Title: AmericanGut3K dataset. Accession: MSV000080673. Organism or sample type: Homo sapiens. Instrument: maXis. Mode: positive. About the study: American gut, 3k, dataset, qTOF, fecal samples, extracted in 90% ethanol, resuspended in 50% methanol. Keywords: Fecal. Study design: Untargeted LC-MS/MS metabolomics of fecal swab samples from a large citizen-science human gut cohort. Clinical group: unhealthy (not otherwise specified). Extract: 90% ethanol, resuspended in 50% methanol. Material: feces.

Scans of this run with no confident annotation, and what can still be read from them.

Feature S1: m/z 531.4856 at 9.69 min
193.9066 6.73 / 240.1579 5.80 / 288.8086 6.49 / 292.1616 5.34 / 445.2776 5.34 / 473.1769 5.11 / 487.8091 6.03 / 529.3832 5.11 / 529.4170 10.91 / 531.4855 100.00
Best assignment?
Best ion formula, uncertain: C32H64N2NaO2+. Another ion of the same compound would help confirm this.

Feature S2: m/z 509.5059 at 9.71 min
226.2171 9.36 [C14H28NO+] / 254.2484 56.84 [C16H32NO+] / 255.2513 9.81 / 271.2729 11.48 [C16H35N2O+] / 281.2971 16.16 / 282.2791 74.71 [C18H36NO+] / 283.2741 9.81 [C17H35N2O+] / 299.3035 10.25 [C18H39N2O+] / 327.3330 11.82 / 509.5014 100.00 [precursor]
What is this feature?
Best ion formula, uncertain: C32H65N2O2+. This scan alone may not settle the call.
Chance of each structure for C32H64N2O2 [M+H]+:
  N-[2-(tetradecanoylamino)ethyl]hexadecanamide, CCCCCCCCCCCCCCCC(=O)NCCNC(=O)CCCCCCCCCCCCC (9%)
  N-[4-(tetradecanoylamino)butyl]tetradecanamide, CCCCCCCCCCCCCC(=O)NCCCCNC(=O)CCCCCCCCCCCCC (3%)
  other (88%)

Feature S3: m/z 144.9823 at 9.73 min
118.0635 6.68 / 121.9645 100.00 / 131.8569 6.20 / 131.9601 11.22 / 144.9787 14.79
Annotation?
Best ion formula, uncertain: C2H7ClO3P+. This scan alone may not settle the call. Much of the strong signal is not assigned to this ion.
